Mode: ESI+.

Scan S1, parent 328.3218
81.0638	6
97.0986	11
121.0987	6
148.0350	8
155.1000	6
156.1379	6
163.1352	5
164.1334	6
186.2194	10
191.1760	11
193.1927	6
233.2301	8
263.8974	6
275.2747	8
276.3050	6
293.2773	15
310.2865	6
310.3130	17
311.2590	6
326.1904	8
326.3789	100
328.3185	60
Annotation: Best ion formula, uncertain: C20H42NO2+. Some main peaks are unassigned, so the spectrum may be mixed. Retention time: 5.6 min.

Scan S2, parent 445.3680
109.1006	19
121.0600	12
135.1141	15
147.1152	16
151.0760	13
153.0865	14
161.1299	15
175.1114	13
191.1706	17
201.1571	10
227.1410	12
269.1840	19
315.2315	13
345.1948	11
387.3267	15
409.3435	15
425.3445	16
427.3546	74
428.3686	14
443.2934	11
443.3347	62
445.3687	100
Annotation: Best ion formula, uncertain: C29H49O3+. Retention time: 5.6 min.

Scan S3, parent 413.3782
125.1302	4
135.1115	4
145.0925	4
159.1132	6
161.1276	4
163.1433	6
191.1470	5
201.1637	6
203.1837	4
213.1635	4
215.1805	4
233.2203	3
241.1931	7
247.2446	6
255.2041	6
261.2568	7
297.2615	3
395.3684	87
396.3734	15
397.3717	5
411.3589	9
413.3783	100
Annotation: Ion C29H49O+, likely [M+H]+ of C29H48O; structure open. (p = 0.82). Retention time: 5.7 min.
Possible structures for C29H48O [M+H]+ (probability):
- 4,4-dimethyl-8,14-cholestadien-3beta-ol, CC(C)CCCC(C)C1CC=C2C3=C(CCC21C)C1(C)CCC(O)C(C)(C)C1CC3, p=0.14
- CC(C)=CCCC(C)C1CCC2C3=C(CCC21C)C1(C)CC(C)(C)C(O)CC1CC3, p=0.09
- 4alpha-Methylfecosterol, C=C(CCC(C)C1CCC2C3=C(CCC21C)C1(C)CCC(O)C(C)C1CC3)C(C)C, p=0.08
- CC(C)C(=CCO)CCC(C)C1CCC2C3=C(CCC21C)C1(C)CCCCC1CC3, p=0.04
- none of these, p=0.65
Peak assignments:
- 125.1302 = C9H17+
- 201.1637 = C15H21+
- 213.1635 = C16H21+
- 215.1805 = C16H23+
- 241.1931 = C18H25+
- 261.2568 = C19H33+
- 395.3684 = C29H47+
- 413.3783 = C29H49O+ precursor

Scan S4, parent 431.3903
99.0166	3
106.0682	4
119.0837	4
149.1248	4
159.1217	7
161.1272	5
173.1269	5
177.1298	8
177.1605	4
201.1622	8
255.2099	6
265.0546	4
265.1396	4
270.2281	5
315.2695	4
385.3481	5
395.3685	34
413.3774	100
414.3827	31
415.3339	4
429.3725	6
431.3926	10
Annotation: Best ion formula, uncertain: C29H51O2+. (p = 0.57). Retention time: 5.7 min.
Peak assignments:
- 201.1622 = C15H21+
- 315.2695 = C22H35O+
- 385.3481 = C27H45O+
- 395.3685 = C29H47+
- 413.3774 = C29H49O+

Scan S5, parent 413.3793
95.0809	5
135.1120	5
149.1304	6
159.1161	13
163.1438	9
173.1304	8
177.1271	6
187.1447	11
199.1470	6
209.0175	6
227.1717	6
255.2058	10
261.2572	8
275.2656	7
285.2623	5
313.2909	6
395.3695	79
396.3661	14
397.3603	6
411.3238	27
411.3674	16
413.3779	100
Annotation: Best ion formula, uncertain: C29H49O+. (p = 0.59). Retention time: 5.7 min.
Possible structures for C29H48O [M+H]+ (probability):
- 4,4-dimethyl-8,14-cholestadien-3beta-ol, CC(C)CCCC(C)C1CC=C2C3=C(CCC21C)C1(C)CCC(O)C(C)(C)C1CC3, p=0.19
- CC(C)CCCC(C)C1CCC2C3=CC=C4C(C)(C)C(O)CCC4(C)C3CCC21C, p=0.04
- none of these, p=0.77
Peak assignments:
- 149.1304 = C11H17+
- 159.1161 = C12H15+
- 173.1304 = C13H17+
- 177.1271 = C12H17O+
- 199.1470 = C15H19+
- 261.2572 = C19H33+
- 313.2909 = C23H37+
- 395.3695 = C29H47+
- 413.3779 = C29H49O+ precursor

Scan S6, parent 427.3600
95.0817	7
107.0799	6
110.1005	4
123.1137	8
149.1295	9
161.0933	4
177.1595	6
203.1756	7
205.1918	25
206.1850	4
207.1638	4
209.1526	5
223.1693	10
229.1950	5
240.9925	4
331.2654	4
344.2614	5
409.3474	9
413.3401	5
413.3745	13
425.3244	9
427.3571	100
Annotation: The ion is C29H47O2+. A better scan would help confirm this. Retention time: 5.7 min.

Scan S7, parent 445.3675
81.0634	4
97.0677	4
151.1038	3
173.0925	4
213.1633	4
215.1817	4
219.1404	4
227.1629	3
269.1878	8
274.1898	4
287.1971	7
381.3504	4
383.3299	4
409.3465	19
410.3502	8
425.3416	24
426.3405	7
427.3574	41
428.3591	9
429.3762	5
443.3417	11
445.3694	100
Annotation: Best ion formula, uncertain: C29H49O3+. (p = 0.89). Retention time: 5.7 min.
Possible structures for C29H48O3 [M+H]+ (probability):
- 23-methylergosta-7, 22-diene-3beta, 5alpha, 6beta-triol, CC(=CC(C)C1CCC2C3=CC(O)C4(O)CC(O)CCC4(C)C3CCC21C)C(C)C(C)C, p=0.07
- globosterol, CC(C)C(C)CC=CC(C)C1CCC2C3=CC(O)C4(O)CC(O)CCC4(C)C3CCC21C, p=0.06
- CCC(CCC(C)C1CCC2C1(C)CCC1C23C=CC2(CC(O)CCC12C)OO3)C(C)C, p=0.03
- none of these, p=0.84
Peak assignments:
- 213.1633 = C16H21+
- 227.1629 = C13H23O3+
- 287.1971 = C19H27O2+
- 381.3504 = C28H45+
- 383.3299 = C27H43O+
- 409.3465 = C29H45O+
- 427.3574 = C29H47O2+
- 445.3694 = C29H49O3+ precursor

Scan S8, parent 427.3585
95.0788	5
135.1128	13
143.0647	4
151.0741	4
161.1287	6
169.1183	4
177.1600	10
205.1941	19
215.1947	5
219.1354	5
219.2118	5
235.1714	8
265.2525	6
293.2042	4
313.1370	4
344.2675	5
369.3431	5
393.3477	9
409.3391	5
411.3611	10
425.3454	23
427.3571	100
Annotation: The ion is C29H47O2+. A better scan would help confirm this. Retention time: 5.7 min.

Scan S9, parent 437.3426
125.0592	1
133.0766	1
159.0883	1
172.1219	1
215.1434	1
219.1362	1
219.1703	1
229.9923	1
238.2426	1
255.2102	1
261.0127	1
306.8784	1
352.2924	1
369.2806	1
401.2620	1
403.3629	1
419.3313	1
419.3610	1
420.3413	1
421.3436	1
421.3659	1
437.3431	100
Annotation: Best ion formula, uncertain: C30H45O2+. A better scan would help confirm this. Retention time: 5.7 min.

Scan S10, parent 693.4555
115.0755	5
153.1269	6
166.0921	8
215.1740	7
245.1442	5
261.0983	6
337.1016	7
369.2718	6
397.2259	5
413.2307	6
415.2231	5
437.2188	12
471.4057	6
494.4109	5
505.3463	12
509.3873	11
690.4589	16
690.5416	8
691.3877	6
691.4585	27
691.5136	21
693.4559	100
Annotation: The ion is C37H66NaO10+. This ion alone may not settle the call. Retention time: 5.8 min.

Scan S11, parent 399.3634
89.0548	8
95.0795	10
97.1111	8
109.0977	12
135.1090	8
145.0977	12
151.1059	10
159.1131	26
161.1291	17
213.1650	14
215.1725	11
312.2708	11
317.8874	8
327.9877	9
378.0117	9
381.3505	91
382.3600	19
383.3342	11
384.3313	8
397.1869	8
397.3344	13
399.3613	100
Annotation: Best ion formula, uncertain: C28H47O+. Retention time: 5.8 min.

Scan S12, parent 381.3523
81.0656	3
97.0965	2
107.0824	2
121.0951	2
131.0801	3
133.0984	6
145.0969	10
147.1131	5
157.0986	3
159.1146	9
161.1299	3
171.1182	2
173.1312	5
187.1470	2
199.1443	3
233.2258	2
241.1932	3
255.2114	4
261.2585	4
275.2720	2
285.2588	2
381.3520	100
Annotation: The ion is C28H45+. A better scan would help confirm this. Retention time: 5.8 min.

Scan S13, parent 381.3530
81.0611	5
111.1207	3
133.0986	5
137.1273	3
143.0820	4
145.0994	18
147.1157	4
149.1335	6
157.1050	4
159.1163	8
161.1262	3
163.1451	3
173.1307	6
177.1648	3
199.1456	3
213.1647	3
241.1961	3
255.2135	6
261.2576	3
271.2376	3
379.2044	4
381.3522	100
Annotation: Best ion formula, uncertain: C28H45+. A better scan would help confirm this. Retention time: 5.9 min.

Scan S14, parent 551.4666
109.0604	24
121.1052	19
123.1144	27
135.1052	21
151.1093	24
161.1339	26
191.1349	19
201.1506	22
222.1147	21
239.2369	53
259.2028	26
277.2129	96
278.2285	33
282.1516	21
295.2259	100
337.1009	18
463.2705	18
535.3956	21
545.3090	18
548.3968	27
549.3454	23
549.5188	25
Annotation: Best ion formula, uncertain: C34H63O5+. Retention time: 5.9 min.

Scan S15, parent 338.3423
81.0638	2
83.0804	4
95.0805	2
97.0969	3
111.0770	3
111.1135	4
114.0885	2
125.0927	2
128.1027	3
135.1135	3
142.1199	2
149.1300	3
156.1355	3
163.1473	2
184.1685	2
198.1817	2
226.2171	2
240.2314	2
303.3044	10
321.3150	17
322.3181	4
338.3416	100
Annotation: The ion is C22H44NO+. A better scan would help confirm this. Retention time: 5.9 min.

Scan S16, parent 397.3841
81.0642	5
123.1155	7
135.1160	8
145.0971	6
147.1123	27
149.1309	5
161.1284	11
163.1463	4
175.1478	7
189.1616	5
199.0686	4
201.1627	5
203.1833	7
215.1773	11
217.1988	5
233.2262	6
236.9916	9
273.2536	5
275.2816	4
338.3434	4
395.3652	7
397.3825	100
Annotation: Best ion formula, uncertain: C29H49+. Retention time: 6.0 min.

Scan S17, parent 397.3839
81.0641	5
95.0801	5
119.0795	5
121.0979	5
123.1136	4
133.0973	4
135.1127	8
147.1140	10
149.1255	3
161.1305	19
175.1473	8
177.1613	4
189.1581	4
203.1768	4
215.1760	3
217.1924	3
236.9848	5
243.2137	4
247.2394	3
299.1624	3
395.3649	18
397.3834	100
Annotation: Best ion formula, uncertain: C29H49+. Retention time: 6.0 min.

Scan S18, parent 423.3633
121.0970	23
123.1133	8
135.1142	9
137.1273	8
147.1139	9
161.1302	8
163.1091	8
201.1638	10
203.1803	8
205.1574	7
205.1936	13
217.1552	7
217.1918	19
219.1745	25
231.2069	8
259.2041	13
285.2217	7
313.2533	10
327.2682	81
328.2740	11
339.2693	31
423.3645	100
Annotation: Ion C30H47O+, likely [M+H]+ of C30H46O; structure open. (p = 0.81). Retention time: 6.0 min.
Peak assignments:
- 161.1302 = C12H17+
- 201.1638 = C15H21+
- 203.1803 = C15H23+
- 205.1574 = C14H21O+
- 205.1936 = C15H25+
- 217.1918 = C16H25+
- 219.1745 = C15H23O+
- 259.2041 = C18H27O+
- 285.2217 = C20H29O+
- 313.2533 = C22H33O+
- 327.2682 = C23H35O+
- 339.2693 = C24H35O+
- 423.3645 = C30H47O+ precursor

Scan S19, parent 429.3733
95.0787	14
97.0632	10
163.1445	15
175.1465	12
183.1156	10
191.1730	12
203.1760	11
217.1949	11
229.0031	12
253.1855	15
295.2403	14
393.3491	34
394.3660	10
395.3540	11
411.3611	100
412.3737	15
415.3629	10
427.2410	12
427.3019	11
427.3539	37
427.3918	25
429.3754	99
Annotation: The ion is C29H49O2+. Retention time: 6.0 min.

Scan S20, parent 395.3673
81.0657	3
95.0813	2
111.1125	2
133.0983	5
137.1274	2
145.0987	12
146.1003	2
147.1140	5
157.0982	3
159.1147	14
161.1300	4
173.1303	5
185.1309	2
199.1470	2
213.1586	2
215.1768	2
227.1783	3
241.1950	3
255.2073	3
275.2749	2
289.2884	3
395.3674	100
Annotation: Best ion formula, uncertain: C29H47+. A better scan would help confirm this. Retention time: 6.0 min.

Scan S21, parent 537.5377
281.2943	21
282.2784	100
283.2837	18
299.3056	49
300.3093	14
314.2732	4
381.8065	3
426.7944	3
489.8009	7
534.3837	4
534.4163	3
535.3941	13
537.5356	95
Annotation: [M+H]+ of C34H68N2O2; a weak lead is N-[2-(hexadecanoylamino)ethyl]hexadecanamide, CCCCCCCCCCCCCCCC(=O)NCCNC(=O)CCCCCCCCCCCCCCC or something close to it. Class: Fatty Acyls. (p = 0.64). Retention time: 6.0 min.
Possible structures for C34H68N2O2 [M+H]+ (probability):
- N-[2-(hexadecanoylamino)ethyl]hexadecanamide, CCCCCCCCCCCCCCCC(=O)NCCNC(=O)CCCCCCCCCCCCCCC, p=0.64
- none of these, p=0.36
Peak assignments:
- 281.2943 = C18H37N2+
- 282.2784 = C18H36NO+
- 299.3056 = C18H39N2O+
- 537.5356 = C34H69N2O2+ precursor

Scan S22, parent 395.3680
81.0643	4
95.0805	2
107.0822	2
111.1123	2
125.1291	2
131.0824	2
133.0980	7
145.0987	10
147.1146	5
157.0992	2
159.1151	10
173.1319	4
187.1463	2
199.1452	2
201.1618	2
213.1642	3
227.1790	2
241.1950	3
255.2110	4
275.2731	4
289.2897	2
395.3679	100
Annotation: Best ion formula, uncertain: C29H47+. (p = 0.88). Retention time: 6.0 min.
Possible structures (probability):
- Ikshusterol, CCC(CCC(C)C1CCC2C3C(O)C=C4CC(O)CCC4(C)C3CCC12C)C(C)C as [M+H-2H2O]+, p=0.19
- Stigmast-4-ene-3,6-diol, CCC(CCC(C)C1CCC2C3CC(O)C4=CC(O)CCC4(C)C3CCC12C)C(C)C as [M+H-2H2O]+, p=0.04
- CCC(CCC(C)C1CCC2C3C=CC4=CC=CCC4(C)C3CCC12C)C(C)C as [M+H]+, p=0.04
- none of these, p=0.73
Peak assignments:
- 147.1146 = C11H15+
- 157.0992 = C12H13+
- 159.1151 = C12H15+
- 173.1319 = C13H17+
- 187.1463 = C14H19+
- 199.1452 = C15H19+
- 201.1618 = C15H21+
- 213.1642 = C16H21+
- 227.1790 = C17H23+
- 241.1950 = C18H25+
- 255.2110 = C19H27+
- 275.2731 = C20H35+
- 289.2897 = C21H37+
- 395.3679 = C29H47+ precursor

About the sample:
Sample origin: Homo sapiens
Instrument: maXis
Run details: material: skin; clinical group: healthy
Study: DrugMetabolism
Accession: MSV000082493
